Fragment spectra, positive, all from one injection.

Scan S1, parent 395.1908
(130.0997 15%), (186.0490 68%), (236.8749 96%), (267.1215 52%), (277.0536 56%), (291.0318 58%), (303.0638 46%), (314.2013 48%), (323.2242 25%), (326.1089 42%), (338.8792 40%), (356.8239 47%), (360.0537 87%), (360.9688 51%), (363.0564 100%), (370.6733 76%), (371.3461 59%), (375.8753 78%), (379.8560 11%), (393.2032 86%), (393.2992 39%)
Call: Ion formula probably C15H32NaO10+. This ion alone may not settle the call. Retention time: 3.1 min.

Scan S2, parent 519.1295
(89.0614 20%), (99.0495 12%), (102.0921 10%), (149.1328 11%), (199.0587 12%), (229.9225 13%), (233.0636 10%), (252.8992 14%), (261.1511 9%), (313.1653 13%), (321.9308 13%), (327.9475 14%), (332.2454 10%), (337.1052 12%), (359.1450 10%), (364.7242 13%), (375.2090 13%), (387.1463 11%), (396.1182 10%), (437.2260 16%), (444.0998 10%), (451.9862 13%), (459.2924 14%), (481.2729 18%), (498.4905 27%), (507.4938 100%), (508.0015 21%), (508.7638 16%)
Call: Mass differences fit C2H5NO2 to 444.0998. Low-mass fragments fit 89.0614 C4H9O2+. Retention time: 3.3 min.

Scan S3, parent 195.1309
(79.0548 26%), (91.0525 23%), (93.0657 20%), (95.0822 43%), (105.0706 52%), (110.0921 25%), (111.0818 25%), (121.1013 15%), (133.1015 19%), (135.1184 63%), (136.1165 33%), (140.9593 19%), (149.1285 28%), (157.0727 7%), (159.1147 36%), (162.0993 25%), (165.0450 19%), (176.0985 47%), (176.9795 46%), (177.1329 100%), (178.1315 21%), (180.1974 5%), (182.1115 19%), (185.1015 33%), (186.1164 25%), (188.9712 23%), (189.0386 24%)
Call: Unknown. Retention time: 4.2 min.

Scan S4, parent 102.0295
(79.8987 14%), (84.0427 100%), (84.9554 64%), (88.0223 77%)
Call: Ion formula probably C2H4N3O2+. Much of the strong signal is not assigned to this ion. Retention time: 4.4 min.

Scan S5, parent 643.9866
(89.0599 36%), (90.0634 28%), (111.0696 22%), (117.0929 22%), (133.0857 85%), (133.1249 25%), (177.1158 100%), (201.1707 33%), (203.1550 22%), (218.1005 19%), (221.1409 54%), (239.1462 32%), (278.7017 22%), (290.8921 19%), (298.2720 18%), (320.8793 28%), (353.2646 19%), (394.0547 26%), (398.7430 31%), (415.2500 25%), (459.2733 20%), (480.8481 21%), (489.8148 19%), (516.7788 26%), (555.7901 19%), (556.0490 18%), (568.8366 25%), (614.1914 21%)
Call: Low-mass fragments fit 117.0929 C6H13O2+, 89.0599 C4H9O2+. Retention time: 5.1 min.

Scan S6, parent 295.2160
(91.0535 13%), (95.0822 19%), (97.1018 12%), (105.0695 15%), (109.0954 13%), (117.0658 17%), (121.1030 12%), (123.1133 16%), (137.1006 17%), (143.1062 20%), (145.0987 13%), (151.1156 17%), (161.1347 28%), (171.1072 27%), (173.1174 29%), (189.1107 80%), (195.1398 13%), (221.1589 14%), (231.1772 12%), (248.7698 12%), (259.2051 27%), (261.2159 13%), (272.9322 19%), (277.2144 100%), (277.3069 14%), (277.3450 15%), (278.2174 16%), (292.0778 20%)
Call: Low-mass fragments fit 121.1030 C9H13+, 97.1018 C7H13+. Retention time: 5.3 min.

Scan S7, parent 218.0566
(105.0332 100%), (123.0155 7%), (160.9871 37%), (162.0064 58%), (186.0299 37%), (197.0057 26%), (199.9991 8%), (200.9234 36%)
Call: Mass differences fit CH4O to 186.0299. Ranked ion formulas (unconfirmed): C10H8N3O3+ (score 0.47, explains 51%); C8H13NO4P+ (score 0.11, explains 64%). Retention time: 5.4 min.

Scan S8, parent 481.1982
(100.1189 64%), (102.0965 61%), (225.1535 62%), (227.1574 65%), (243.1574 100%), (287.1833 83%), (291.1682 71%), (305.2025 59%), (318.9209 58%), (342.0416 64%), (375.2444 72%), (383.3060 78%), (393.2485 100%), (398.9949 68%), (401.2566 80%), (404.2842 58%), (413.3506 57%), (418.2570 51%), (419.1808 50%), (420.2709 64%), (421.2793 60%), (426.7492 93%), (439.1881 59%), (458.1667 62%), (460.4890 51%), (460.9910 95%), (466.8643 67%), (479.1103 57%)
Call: Mass differences fit C2H2O to 439.1881. Retention time: 6.2 min.

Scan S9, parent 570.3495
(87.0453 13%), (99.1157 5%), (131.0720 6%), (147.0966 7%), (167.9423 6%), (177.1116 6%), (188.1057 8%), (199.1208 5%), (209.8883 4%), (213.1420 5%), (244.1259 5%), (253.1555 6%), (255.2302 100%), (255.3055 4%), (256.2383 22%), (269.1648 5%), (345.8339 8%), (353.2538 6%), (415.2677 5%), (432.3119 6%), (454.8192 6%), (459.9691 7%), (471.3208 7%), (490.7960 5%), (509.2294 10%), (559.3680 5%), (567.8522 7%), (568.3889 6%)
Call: Low-mass fragments fit 99.1157 C7H15+, 87.0453 C4H7O2+. Ranked ion formulas (unconfirmed): C26H52NO12+ (score 0.20, explains 62%). Retention time: 7.1 min.

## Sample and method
Species: Homo sapiens
Mass spectrometer: maXis
Sample: clinical group: healthy; material: facial skin swab; method: C18 reverse phase, ESI positive, maXis; extract: ethanol-water 1:1
Data set: Shiseido skin samples
Tags: skin, beauty products
